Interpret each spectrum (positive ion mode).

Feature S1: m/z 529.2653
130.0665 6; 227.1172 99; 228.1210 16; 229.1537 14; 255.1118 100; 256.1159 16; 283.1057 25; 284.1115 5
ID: Tentative composition C27H37N4O7+. This ion alone may not settle the call. Retention time: 6.5 min.
Assigned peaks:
m/z 130.0665 C9H8N+
m/z 227.1172 C11H17NO4+•
m/z 283.1057 C11H15N4O5+

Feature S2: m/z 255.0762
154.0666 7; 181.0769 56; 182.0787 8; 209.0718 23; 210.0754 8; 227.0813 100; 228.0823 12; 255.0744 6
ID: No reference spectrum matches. No confident formula. Mass differences fit CH2O2 to 209.0718, C2H2O3 to 181.0769. Retention time: 7.0 min.

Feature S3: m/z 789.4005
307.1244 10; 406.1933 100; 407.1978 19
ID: Tentative composition C36H58N6NaO12+. Retention time: 6.4 min.

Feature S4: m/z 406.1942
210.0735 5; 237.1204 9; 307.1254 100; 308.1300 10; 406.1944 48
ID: Ion formula C18H29N3NaO6+; adduct and structure open. This ion alone may not settle the call. Retention time: 6.4 min.

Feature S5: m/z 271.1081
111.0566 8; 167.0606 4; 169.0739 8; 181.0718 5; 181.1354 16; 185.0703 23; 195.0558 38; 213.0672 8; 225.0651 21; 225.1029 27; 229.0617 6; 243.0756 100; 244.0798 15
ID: Tentative composition C15H15N2O3+. A better scan would help confirm this. Retention time: 6.9 min.

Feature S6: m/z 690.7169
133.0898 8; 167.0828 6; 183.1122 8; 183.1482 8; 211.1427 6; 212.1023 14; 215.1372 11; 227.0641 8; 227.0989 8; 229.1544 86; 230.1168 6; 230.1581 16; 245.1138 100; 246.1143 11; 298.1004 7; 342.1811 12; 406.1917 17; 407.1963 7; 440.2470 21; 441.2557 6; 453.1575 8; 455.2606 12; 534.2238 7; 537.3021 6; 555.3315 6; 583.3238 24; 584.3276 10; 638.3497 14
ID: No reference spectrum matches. No confident formula. Retention time: 6.5 min.

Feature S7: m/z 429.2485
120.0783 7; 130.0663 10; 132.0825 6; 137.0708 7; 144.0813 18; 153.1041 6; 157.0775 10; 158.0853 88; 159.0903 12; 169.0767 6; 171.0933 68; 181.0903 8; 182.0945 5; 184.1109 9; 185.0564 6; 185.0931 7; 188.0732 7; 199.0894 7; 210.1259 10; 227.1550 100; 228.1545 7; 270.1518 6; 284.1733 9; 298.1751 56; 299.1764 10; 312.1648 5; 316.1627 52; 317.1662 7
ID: C23H33N4O4+; most likely C23H32N4O4 as [M+H]+. No structure assigned. Retention time: 6.5 min.
Assigned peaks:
m/z 120.0783 C3H10N3O2+
m/z 130.0663 C9H8N+
m/z 132.0825 C9H10N+
m/z 137.0708 C7H9N2O+
m/z 144.0813 C10H10N+
m/z 153.1041 C8H13N2O+
m/z 157.0775 C10H9N2+
m/z 158.0853 C10H10N2+•
m/z 169.0767 C11H9N2+
m/z 171.0933 C11H11N2+
m/z 185.0564 C7H9N2O4+
m/z 185.0931 C8H13N2O3+
m/z 210.1259 C10H16N3O2+
m/z 227.1550 C15H19N2+
m/z 270.1518 C17H20NO2+

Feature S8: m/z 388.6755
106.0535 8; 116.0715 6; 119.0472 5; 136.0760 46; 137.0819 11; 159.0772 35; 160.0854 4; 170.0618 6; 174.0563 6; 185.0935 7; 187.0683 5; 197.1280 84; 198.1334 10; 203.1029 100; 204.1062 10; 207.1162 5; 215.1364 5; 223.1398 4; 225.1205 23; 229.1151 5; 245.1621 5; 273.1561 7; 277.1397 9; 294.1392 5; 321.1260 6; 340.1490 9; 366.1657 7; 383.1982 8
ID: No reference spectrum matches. No confident formula. By mass alone: 159.0772 C6H11N2O3+, 116.0715 C5H10NO2+. Retention time: 7.1 min.

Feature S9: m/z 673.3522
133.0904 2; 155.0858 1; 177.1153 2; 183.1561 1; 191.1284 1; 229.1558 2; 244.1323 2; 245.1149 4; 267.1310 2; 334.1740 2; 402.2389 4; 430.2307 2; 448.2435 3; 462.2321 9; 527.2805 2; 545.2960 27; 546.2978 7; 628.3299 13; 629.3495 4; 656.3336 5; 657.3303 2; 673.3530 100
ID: C31H50N6NaO9+; most likely C31H50N6O9 as [M+Na]+. No structure assigned. Retention time: 6.9 min.
Assigned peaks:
m/z 155.0858 C12H11+
m/z 177.1153 C9H13N4+
m/z 229.1558 C11H21N2O3+
m/z 244.1323 C13H19NNaO2+
m/z 267.1310 C8H19N4O6+
m/z 462.2321 C28H32NO5+
m/z 656.3336 C31H47N5NaO9+
m/z 673.3530 C31H50N6NaO9+ precursor

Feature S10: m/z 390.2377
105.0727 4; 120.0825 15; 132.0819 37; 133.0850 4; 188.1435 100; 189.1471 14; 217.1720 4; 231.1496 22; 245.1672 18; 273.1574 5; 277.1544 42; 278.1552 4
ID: Tentative composition C21H32N3O4+. Retention time: 6.6 min.
Assigned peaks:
m/z 120.0825 C8H10N+
m/z 132.0819 C9H10N+
m/z 188.1435 C13H18N+
m/z 217.1720 C14H21N2+
m/z 231.1496 C14H19N2O+
m/z 245.1672 C15H21N2O+

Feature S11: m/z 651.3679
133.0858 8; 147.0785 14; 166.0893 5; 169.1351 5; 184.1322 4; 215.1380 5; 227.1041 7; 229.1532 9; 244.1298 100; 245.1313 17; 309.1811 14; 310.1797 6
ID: C31H51N6O9+; most likely C31H50N6O9 as [M+H]+. No structure assigned. Retention time: 6.8 min.
Assigned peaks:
m/z 169.1351 C9H17N2O+
m/z 244.1298 C10H18N3O4+

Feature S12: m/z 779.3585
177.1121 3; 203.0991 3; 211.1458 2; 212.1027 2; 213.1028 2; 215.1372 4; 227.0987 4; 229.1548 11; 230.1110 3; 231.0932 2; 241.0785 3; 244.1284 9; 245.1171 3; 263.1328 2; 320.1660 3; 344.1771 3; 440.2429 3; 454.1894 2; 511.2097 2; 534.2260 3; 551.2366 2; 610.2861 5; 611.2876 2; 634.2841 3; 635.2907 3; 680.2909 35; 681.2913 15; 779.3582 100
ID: Tentative composition C37H52N6NaO11+. This ion alone may not settle the call. Retention time: 6.8 min.
Assigned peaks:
m/z 212.1027 C7H15N3NaO3+
m/z 213.1028 C13H13N2O+
m/z 215.1372 C8H20N2NaO3+
m/z 227.0987 C5H15N4O6+
m/z 231.0932 C16H11N2+
m/z 244.1284 C8H19N3NaO4+
m/z 263.1328 C7H20N4NaO5+
m/z 680.2909 C32H43N5NaO10+
m/z 779.3582 C37H52N6NaO11+ precursor

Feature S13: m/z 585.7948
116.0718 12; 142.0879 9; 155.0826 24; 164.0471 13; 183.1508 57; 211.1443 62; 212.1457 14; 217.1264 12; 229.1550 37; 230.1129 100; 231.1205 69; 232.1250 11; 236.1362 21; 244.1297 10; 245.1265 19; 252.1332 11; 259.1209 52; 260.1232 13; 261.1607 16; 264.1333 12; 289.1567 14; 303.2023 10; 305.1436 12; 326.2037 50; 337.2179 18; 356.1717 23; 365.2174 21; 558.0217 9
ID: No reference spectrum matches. No confident formula. By mass alone: 142.0879 C7H12NO2+, 116.0718 C5H10NO2+. Retention time: 6.4 min.

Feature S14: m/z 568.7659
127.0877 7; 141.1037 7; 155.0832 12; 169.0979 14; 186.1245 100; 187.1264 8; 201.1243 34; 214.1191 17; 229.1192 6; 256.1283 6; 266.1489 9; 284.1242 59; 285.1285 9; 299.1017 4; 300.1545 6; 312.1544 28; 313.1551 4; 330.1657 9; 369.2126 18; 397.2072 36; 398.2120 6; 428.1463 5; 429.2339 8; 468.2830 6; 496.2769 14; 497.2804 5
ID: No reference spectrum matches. No confident formula. By mass alone: 141.1037 C7H13N2O+, 127.0877 C6H11N2O+. Retention time: 6.7 min.

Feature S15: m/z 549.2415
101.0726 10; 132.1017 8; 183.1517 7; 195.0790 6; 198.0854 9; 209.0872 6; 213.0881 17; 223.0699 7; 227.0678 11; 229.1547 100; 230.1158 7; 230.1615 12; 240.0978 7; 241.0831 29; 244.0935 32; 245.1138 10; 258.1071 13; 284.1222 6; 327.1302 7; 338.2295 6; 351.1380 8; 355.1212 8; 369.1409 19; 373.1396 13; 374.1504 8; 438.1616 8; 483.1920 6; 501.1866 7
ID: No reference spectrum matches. No confident formula. By mass alone: 101.0726 C4H9N2O+. Retention time: 6.9 min.

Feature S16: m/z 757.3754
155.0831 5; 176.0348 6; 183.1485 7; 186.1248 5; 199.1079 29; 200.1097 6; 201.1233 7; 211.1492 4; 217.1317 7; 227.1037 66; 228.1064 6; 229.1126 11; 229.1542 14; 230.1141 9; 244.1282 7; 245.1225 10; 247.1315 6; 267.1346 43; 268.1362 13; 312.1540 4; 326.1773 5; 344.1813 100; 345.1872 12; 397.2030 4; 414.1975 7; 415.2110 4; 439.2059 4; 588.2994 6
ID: Tentative composition C37H53N6O11+. Retention time: 6.8 min.
Assigned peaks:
m/z 155.0831 C7H11N2O2+
m/z 176.0348 C9H6NO3+
m/z 186.1248 C8H16N3O2+
m/z 199.1079 C9H15N2O3+
m/z 211.1492 C16H19+
m/z 217.1317 C8H17N4O3+
m/z 227.1037 C10H15N2O4+
m/z 229.1126 C14H15NO2+•
m/z 230.1141 C9H16N3O4+
m/z 244.1282 C5H18N5O6+
m/z 267.1346 C13H19N2O4+
m/z 312.1540 C9H22N5O7+
m/z 326.1773 C20H24NO3+
m/z 439.2059 C16H31N4O10+

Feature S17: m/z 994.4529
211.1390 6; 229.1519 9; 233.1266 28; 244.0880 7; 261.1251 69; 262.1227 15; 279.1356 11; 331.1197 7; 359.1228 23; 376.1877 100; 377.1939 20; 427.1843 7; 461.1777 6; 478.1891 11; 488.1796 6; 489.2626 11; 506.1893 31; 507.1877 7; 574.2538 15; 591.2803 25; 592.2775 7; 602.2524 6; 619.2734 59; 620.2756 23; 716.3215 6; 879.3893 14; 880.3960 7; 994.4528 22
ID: Tentative composition C47H64N9O15+. Retention time: 6.7 min.
Assigned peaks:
m/z 244.0880 C16H10N3+
m/z 261.1251 C14H17N2O3+
m/z 879.3893 C42H55N8O13+
m/z 994.4528 C47H64N9O15+ precursor

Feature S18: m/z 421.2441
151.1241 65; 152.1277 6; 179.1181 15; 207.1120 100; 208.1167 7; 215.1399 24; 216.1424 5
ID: C21H33N4O5+; most likely C21H32N4O5 as [M+H]+. No structure assigned. Retention time: 6.4 min.
Assigned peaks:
m/z 151.1241 C9H15N2+
m/z 179.1181 C10H15N2O+
m/z 215.1399 C10H19N2O3+

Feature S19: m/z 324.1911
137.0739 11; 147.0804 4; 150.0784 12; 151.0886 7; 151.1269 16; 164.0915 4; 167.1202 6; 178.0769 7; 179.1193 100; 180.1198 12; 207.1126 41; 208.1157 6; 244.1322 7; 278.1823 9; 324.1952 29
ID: C16H26N3O4+; most likely C16H25N3O4 as [M+H]+. No structure assigned. Likely class: Carboxylic acids and derivatives. A better scan would help confirm this. Retention time: 6.9 min.
Assigned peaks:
m/z 147.0804 C10H11O+
m/z 179.1193 C10H15N2O+
m/z 244.1322 C10H18N3O4+
m/z 324.1952 C16H26N3O4+ precursor

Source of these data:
Source: Cutibacterium acnes
Acquired on: maXis
Sample: setting: anaerobic culture; strain: KPA171202; material: culture supernatant XAD16 extract; treatment: monoculture; method: C18 reversed phase, ESI positive, maXis Q-TOF; medium: BHI liquid medium
Title: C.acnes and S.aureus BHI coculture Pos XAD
